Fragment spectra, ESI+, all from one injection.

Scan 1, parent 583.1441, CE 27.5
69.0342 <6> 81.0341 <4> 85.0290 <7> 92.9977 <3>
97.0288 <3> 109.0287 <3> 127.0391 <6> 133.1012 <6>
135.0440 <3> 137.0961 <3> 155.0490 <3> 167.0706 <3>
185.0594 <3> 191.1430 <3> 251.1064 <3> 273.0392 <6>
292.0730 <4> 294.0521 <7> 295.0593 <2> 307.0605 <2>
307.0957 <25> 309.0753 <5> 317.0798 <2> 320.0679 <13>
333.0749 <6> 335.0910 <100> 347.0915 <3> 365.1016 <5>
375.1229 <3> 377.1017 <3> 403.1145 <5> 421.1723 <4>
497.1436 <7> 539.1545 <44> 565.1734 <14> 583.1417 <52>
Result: Ion C29H27O13+, likely [M+H]+ of C29H26O13; structure open. (p = 0.70).
Peaks: 69.0342 C4H5O+; 81.0341 C5H5O+; 85.0290 C4H5O2+; 127.0391 C6H7O3+; 133.1012 C10H13+; 273.0392 C14H9O6+; 307.0957 C19H15O4+; 309.0753 C18H13O5+; 320.0679 C19H12O5+•; 333.0749 C20H13O5+; 335.0910 C20H15O5+; 365.1016 C21H17O6+; 497.1436 C26H25O10+ (loss of C3H2O3); 539.1545 C28H27O11+ (loss of CO2); 583.1417 precursor

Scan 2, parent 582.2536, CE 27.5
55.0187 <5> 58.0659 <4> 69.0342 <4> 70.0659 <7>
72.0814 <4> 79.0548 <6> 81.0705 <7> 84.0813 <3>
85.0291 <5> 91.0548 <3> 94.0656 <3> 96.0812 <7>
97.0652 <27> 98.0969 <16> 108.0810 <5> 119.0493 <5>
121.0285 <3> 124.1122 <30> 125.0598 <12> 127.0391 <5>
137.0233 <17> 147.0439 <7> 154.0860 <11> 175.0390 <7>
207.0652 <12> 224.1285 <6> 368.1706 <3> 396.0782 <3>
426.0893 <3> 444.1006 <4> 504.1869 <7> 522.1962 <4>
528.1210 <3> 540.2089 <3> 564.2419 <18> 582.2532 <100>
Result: Ion formula probably C28H40NO12+. (p = 0.87).
Peaks: 55.0187 C3H3O+; 58.0659 C3H8N+; 69.0342 C4H5O+; 70.0659 C4H8N+; 72.0814 C4H10N+; 79.0548 C6H7+; 81.0705 C6H9+; 84.0813 C5H10N+; 85.0291 C4H5O2+; 91.0548 C7H7+; 94.0656 C6H8N+; 96.0812 C6H10N+; 97.0652 C6H9O+; 98.0969 C6H12N+; 108.0810 C7H10N+; 119.0493 C8H7O+; 121.0285 C7H5O2+; 124.1122 C8H14N+; 125.0598 C7H9O2+; 127.0391 C6H7O3+; 137.0233 C7H5O3+; 147.0439 C9H7O2+; 154.0860 C8H12NO2+; 175.0390 C10H7O3+; 207.0652 C11H11O4+; 224.1285 C12H18NO3+; 368.1706 C18H26NO7+; 504.1869 C25H30NO10+ (loss of C3H10O2); 522.1962 C25H32NO11+ (loss of C3H8O); 540.2089 C25H34NO12+ (loss of C3H6); 582.2532 precursor

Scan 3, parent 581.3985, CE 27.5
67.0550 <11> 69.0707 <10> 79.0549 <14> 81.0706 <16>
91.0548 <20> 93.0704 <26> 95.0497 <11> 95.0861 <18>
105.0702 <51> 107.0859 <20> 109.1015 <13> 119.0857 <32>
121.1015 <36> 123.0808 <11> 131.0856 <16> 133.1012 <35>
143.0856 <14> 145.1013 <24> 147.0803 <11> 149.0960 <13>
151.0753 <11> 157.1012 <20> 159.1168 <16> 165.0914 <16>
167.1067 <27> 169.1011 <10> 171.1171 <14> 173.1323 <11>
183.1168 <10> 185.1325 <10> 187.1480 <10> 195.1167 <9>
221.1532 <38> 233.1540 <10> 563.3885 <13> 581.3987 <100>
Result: Ion C40H53O3+, likely [M+H]+ of C40H52O3; structure open. (p = 0.76).
Peaks: 67.0550 C5H7+; 69.0707 C5H9+; 79.0549 C6H7+; 81.0706 C6H9+; 91.0548 C7H7+; 93.0704 C7H9+; 95.0497 C6H7O+; 95.0861 C7H11+; 105.0702 C8H9+; 107.0859 C8H11+; 109.1015 C8H13+; 119.0857 C9H11+; 121.1015 C9H13+; 123.0808 C8H11O+; 131.0856 C10H11+; 133.1012 C10H13+; 143.0856 C11H11+; 145.1013 C11H13+; 147.0803 C10H11O+; 149.0960 C10H13O+; 151.0753 C9H11O2+; 157.1012 C12H13+; 159.1168 C12H15+; 165.0914 C10H13O2+; 167.1067 C10H15O2+; 169.1011 C13H13+; 171.1171 C13H15+; 173.1323 C13H17+; 183.1168 C14H15+; 185.1325 C14H17+; 187.1480 C14H19+; 195.1167 C15H15+; 221.1532 C14H21O2+; 233.1540 C15H21O2+; 563.3885 C40H51O2+ (loss of H2O); 581.3987 precursor

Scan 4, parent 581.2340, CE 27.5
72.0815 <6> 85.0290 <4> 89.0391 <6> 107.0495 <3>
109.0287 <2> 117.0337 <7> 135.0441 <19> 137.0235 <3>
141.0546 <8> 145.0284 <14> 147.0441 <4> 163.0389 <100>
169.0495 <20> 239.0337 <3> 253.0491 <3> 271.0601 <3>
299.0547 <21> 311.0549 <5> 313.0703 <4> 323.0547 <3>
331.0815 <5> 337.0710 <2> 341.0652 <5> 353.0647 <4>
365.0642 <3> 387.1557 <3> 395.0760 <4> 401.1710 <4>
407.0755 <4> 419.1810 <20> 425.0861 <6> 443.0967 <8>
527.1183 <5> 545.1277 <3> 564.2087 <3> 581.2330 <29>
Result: Losses from the precursor: C6H10O5 to 419.1810. By mass alone: 141.0546 C7H9O3+, 89.0391 C7H5+. No formula scored well. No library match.

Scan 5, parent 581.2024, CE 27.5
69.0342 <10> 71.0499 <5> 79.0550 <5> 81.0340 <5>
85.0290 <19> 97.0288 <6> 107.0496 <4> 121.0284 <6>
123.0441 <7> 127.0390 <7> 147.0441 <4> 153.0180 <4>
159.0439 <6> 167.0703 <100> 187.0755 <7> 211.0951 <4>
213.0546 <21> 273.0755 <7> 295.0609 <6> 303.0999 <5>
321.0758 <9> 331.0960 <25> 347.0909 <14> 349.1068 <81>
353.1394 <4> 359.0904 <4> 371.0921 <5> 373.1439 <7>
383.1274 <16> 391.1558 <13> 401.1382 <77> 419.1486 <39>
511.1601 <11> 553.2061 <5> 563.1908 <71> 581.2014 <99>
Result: Ion formula probably C31H33O11+. (p = 0.61).
Peaks: 69.0342 C4H5O+; 71.0499 C4H7O+; 79.0550 C6H7+; 81.0340 C5H5O+; 85.0290 C4H5O2+; 97.0288 C5H5O2+; 121.0284 C7H5O2+; 123.0441 C7H7O2+; 127.0390 C6H7O3+; 159.0439 C10H7O2+; 167.0703 C9H11O3+; 187.0755 C12H11O2+; 213.0546 C13H9O3+; 273.0755 C15H13O5+; 295.0609 C17H11O5+; 321.0758 C19H13O5+; 331.0960 C21H15O4+; 347.0909 C21H15O5+; 349.1068 C21H17O5+; 353.1394 C21H21O5+; 359.0904 C22H15O5+; 371.0921 C23H15O5+; 373.1439 C24H21O4+; 383.1274 C25H19O4+; 391.1558 C24H23O5+; 401.1382 C25H21O5+; 419.1486 C25H23O6+; 511.1601 C27H27O10+ (loss of C4H6O); 553.2061 C30H33O10+ (loss of CO); 563.1908 C31H31O10+ (loss of H2O); 581.2014 precursor

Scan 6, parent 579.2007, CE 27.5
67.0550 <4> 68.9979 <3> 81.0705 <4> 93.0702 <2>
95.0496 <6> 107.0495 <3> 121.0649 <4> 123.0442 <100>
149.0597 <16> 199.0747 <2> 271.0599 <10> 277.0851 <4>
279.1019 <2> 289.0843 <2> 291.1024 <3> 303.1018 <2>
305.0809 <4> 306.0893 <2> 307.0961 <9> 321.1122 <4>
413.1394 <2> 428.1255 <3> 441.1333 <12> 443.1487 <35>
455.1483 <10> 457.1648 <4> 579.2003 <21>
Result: Ion formula probably C35H31O8+. (p = 0.59).
Peaks: 67.0550 C5H7+; 81.0705 C6H9+; 95.0496 C6H7O+; 121.0649 C8H9O+; 123.0442 C7H7O2+; 149.0597 C9H9O2+; 271.0599 C15H11O5+; 307.0961 C19H15O4+; 321.1122 C20H17O4+; 441.1333 C27H21O6+; 443.1487 C27H23O6+; 455.1483 C28H23O6+; 457.1648 C28H25O6+; 579.2003 precursor

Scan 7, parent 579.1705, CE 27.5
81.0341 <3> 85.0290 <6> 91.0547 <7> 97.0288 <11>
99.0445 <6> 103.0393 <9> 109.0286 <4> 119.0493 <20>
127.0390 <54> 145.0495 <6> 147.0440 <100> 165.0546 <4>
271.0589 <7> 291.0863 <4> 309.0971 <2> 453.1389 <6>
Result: Tentatively Cc1occc(=O)c1OC1OC(COC(=O)CC(C)(O)CC(=O)O)C(O)C(OC(=O)C=Cc2ccc(O)cc2)C1O or a related isomer (C27H30O14, [M+H]+). Class: Saccharolipids. (p = 0.52).
Structure candidates for C27H30O14 [M+H]+, most likely first: Cc1occc(=O)c1OC1OC(COC(=O)CC(C)(O)CC(=O)O)C(O)C(OC(=O)C=Cc2ccc(O)cc2)C1O, p=0.27; Cc1occc(=O)c1OC1OC(COC(=O)CC(C)(O)CC(=O)O)C(OC(=O)C=Cc2ccc(O)cc2)C(O)C1O, p=0.14; Cc1occc(=O)c1OC1OC(COC(=O)CC(C)(O)CC(=O)O)C(O)C(O)C1OC(=O)C=Cc1ccc(O)cc1, p=0.13; something else, p=0.46
Peaks: 85.0290 C4H5O2+; 91.0547 C7H7+; 97.0288 C5H5O2+; 99.0445 C5H7O2+; 103.0393 C4H7O3+; 119.0493 C8H7O+; 127.0390 C6H7O3+; 145.0495 C6H9O4+; 147.0440 C9H7O2+; 165.0546 C9H9O3+; 453.1389 C21H25O11+

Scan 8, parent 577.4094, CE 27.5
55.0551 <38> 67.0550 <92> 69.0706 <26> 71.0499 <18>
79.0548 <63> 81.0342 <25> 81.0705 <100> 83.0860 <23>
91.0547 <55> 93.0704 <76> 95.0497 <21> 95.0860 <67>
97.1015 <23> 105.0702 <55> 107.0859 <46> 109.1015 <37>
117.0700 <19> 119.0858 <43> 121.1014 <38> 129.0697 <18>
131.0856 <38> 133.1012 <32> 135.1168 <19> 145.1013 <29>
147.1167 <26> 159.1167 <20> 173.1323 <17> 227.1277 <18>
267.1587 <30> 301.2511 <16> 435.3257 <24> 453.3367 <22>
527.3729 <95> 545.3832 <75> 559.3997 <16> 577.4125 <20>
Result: Ion C34H57O7+, likely [M+H]+ of C34H56O7; structure open. (p = 0.76).
Peaks: 55.0551 C4H7+; 67.0550 C5H7+; 69.0706 C5H9+; 71.0499 C4H7O+; 79.0548 C6H7+; 81.0342 C5H5O+; 81.0705 C6H9+; 83.0860 C6H11+; 91.0547 C7H7+; 93.0704 C7H9+; 95.0497 C6H7O+; 95.0860 C7H11+; 97.1015 C7H13+; 105.0702 C8H9+; 107.0859 C8H11+; 109.1015 C8H13+; 117.0700 C9H9+; 119.0858 C9H11+; 121.1014 C9H13+; 129.0697 C10H9+; 131.0856 C10H11+; 133.1012 C10H13+; 135.1168 C10H15+; 145.1013 C11H13+; 147.1167 C11H15+; 159.1167 C12H15+; 173.1323 C13H17+; 227.1277 C12H19O4+; 267.1587 C15H23O4+; 527.3729 C33H51O5+ (loss of CH6O2); 545.3832 C33H53O6+ (loss of CH4O); 559.3997 C34H55O6+ (loss of H2O); 577.4125 precursor

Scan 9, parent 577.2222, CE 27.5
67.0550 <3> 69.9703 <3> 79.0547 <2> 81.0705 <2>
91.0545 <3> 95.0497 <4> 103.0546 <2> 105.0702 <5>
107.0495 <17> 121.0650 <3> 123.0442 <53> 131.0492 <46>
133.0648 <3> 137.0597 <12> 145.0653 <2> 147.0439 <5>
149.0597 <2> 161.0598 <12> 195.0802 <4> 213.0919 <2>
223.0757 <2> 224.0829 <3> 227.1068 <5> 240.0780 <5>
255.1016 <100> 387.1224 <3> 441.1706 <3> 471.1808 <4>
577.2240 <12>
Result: Formula candidates: C36H33O7+, score 0.58. Top candidate: [M+H]+ of C36H32O7. If C36H33O7+: fragment formulas: 471.1808 C29H27O6+, 255.1016 C16H15O3+, 227.1068 C15H15O2+, 195.0802 C14H11O+, 161.0598 C10H9O2+, 147.0439 C9H7O2+, 137.0597 C8H9O2+, 131.0492 C9H7O+, 123.0442 C7H7O2+, 107.0495 C7H7O+, 105.0702 C8H9+. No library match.

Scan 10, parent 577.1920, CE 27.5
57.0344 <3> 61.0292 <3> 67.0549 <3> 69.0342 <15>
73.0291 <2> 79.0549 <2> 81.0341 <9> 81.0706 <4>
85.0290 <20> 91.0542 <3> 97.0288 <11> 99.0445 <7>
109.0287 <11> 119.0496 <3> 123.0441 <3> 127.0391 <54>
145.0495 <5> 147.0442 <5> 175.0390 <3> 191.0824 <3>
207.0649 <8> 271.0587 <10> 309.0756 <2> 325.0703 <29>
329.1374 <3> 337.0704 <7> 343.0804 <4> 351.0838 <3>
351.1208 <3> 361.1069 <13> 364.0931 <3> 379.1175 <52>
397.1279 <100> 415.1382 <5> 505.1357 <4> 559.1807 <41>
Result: Ion C28H33O13+, likely [M+H]+ of C28H32O13; structure open. (p = 0.76).
Peaks: 69.0342 C4H5O+; 81.0341 C5H5O+; 85.0290 C4H5O2+; 97.0288 C5H5O2+; 99.0445 C5H7O2+; 109.0287 C6H5O2+; 127.0391 C6H7O3+; 145.0495 C6H9O4+; 147.0442 C9H7O2+; 207.0649 C11H11O4+; 325.0703 C18H13O6+; 337.0704 C19H13O6+; 379.1175 C22H19O6+; 397.1279 C22H21O7+; 415.1382 C22H23O8+; 505.1357 C24H25O12+ (loss of C4H8O); 559.1807 C28H31O12+ (loss of H2O)

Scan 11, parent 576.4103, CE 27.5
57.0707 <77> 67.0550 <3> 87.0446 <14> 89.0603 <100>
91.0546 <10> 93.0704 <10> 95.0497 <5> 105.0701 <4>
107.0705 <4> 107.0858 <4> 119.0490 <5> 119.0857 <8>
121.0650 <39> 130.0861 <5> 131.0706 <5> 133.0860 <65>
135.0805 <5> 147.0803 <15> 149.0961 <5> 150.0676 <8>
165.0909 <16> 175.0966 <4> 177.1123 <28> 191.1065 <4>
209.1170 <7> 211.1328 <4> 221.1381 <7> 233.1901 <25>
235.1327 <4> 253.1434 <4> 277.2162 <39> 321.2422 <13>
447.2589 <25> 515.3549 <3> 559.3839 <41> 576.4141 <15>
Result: [M+NH4]+ of C30H54O9; best candidate, uncertain: Anapoe-X-114, CC(C)(C)CC(C)(C)c1ccc(OCCOCCOCCOCCOCCOCCOCCOCCO)cc1. (p = 0.54).
Structure candidates for C30H54O9 [M+NH4]+, most likely first: Anapoe-X-114, CC(C)(C)CC(C)(C)c1ccc(OCCOCCOCCOCCOCCOCCOCCOCCO)cc1, p=0.54; CCCCCCCCc1ccc(OCCOCCOCCOCCOCCOCCOCCOCCO)cc1, p=0.11; something else, p=0.35
Peaks: 57.0707 C4H9+; 87.0446 C4H7O2+; 89.0603 C4H9O2+; 91.0546 C7H7+; 93.0704 C7H9+; 95.0497 C6H7O+; 105.0701 C8H9+; 119.0490 C8H7O+; 119.0857 C9H11+; 121.0650 C8H9O+; 131.0706 C6H11O3+; 133.0860 C6H13O3+; 135.0805 C9H11O+; 147.0803 C10H11O+; 149.0961 C10H13O+; 165.0909 C10H13O2+; 177.1123 C8H17O4+; 209.1170 C12H17O3+; 221.1381 C10H21O5+; 233.1901 C16H25O+; 277.2162 C18H29O2+; 447.2589 C22H39O9+; 559.3839 C30H55O9+ (loss of NH3); 576.4141 precursor

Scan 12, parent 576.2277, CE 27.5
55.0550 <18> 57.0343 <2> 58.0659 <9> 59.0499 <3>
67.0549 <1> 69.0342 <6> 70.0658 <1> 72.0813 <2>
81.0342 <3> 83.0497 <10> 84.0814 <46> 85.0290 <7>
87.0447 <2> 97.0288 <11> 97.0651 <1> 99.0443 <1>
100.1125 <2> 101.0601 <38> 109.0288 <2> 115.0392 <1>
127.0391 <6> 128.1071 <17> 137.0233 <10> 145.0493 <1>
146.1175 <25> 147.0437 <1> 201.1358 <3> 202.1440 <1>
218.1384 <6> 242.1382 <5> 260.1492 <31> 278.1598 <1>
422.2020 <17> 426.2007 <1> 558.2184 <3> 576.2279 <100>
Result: Ion formula probably C25H38NO14+. (p = 0.57).
Peaks: 55.0550 C4H7+; 57.0343 C3H5O+; 58.0659 C3H8N+; 59.0499 C3H7O+; 69.0342 C4H5O+; 81.0342 C5H5O+; 83.0497 C5H7O+; 84.0814 C5H10N+; 85.0290 C4H5O2+; 97.0288 C5H5O2+; 100.1125 C6H14N+; 101.0601 C5H9O2+; 109.0288 C6H5O2+; 127.0391 C6H7O3+; 128.1071 C7H14NO+; 137.0233 C7H5O3+; 146.1175 C7H16NO2+; 218.1384 C10H20NO4+; 242.1382 C12H20NO4+; 260.1492 C12H22NO5+; 422.2020 C18H32NO10+; 558.2184 C25H36NO13+ (loss of H2O); 576.2279 precursor

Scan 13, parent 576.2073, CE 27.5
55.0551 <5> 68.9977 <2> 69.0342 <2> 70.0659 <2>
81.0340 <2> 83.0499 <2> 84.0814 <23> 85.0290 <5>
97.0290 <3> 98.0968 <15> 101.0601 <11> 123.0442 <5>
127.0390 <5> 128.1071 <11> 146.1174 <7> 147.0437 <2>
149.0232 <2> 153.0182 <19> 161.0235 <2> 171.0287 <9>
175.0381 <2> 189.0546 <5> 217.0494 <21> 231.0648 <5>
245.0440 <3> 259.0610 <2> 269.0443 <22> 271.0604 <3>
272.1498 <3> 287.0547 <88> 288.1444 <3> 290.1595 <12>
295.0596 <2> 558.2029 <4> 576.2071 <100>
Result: Ion formula probably C28H34NO12+. (p = 0.82).
Peaks: 55.0551 C4H7+; 85.0290 C4H5O2+; 101.0601 C5H9O2+; 123.0442 C7H7O2+; 127.0390 C6H7O3+; 153.0182 C7H5O4+; 171.0287 C7H7O5+; 189.0546 C11H9O3+; 217.0494 C12H9O4+; 231.0648 C13H11O4+; 269.0443 C15H9O5+; 287.0547 C15H11O6+; 290.1595 C13H24NO6+; 576.2071 precursor

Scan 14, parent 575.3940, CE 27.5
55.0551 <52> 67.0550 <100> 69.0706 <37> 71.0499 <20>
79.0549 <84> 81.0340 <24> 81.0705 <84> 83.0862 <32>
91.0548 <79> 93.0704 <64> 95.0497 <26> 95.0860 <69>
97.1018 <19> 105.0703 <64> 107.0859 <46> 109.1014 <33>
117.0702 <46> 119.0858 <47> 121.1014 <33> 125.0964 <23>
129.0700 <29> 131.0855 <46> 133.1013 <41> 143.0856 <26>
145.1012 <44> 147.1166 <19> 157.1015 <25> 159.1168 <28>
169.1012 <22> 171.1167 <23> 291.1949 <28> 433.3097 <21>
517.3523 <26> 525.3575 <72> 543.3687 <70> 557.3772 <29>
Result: Ion C34H55O7+, likely [M+H]+ of C34H54O7; structure open. (p = 0.76).
Peaks: 55.0551 C4H7+; 67.0550 C5H7+; 69.0706 C5H9+; 71.0499 C4H7O+; 79.0549 C6H7+; 81.0340 C5H5O+; 81.0705 C6H9+; 83.0862 C6H11+; 91.0548 C7H7+; 93.0704 C7H9+; 95.0497 C6H7O+; 95.0860 C7H11+; 97.1018 C7H13+; 105.0703 C8H9+; 107.0859 C8H11+; 109.1014 C8H13+; 117.0702 C9H9+; 119.0858 C9H11+; 121.1014 C9H13+; 125.0964 C8H13O+; 129.0700 C10H9+; 131.0855 C10H11+; 133.1013 C10H13+; 143.0856 C11H11+; 145.1012 C11H13+; 147.1166 C11H15+; 157.1015 C12H13+; 159.1168 C12H15+; 169.1012 C13H13+; 171.1167 C13H15+; 291.1949 C18H27O3+; 517.3523 C31H49O6+ (loss of C3H6O); 525.3575 C33H49O5+ (loss of CH6O2); 543.3687 C33H51O6+ (loss of CH4O)

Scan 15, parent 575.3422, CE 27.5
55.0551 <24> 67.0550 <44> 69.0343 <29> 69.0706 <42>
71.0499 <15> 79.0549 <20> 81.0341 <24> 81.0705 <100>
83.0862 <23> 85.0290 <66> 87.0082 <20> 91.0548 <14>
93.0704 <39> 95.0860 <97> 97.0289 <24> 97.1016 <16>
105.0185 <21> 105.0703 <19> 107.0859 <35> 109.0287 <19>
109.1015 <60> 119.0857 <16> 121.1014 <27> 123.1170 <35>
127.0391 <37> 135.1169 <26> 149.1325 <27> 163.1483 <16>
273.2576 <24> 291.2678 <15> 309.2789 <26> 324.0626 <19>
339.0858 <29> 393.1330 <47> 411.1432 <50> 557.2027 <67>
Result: Ion C29H51O11+, likely [M+H]+ of C29H50O11; structure open. Class: Prenol lipids. (p = 0.84).
Peaks: 55.0551 C4H7+; 67.0550 C5H7+; 69.0343 C4H5O+; 69.0706 C5H9+; 71.0499 C4H7O+; 79.0549 C6H7+; 81.0341 C5H5O+; 81.0705 C6H9+; 83.0862 C6H11+; 85.0290 C4H5O2+; 87.0082 C3H3O3+; 91.0548 C7H7+; 93.0704 C7H9+; 95.0860 C7H11+; 97.0289 C5H5O2+; 97.1016 C7H13+; 105.0185 C3H5O4+; 105.0703 C8H9+; 107.0859 C8H11+; 109.0287 C6H5O2+; 109.1015 C8H13+; 119.0857 C9H11+; 121.1014 C9H13+; 123.1170 C9H15+; 127.0391 C6H7O3+; 135.1169 C10H15+; 149.1325 C11H17+; 163.1483 C12H19+; 273.2576 C20H33+; 291.2678 C20H35O+; 309.2789 C20H37O2+

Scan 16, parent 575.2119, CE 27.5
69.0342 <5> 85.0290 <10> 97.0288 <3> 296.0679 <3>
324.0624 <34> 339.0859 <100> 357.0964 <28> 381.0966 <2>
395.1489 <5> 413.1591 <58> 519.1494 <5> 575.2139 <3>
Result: Ion C29H35O12+, likely [M+H]+ of C29H34O12; structure open. (p = 0.88).
Peaks: 69.0342 C4H5O+; 85.0290 C4H5O2+; 324.0624 C18H12O6+•; 339.0859 C19H15O6+; 357.0964 C19H17O7+; 395.1489 C23H23O6+; 413.1591 C23H25O7+; 519.1494 C25H27O12+ (loss of C4H8); 575.2139 precursor

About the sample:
Species named by the depositors: Ormosia hosiei
Instrument: Q Exactive
Data set: Reference metabolome of Ormosia hosiei, several tissues, redundant spectra removed
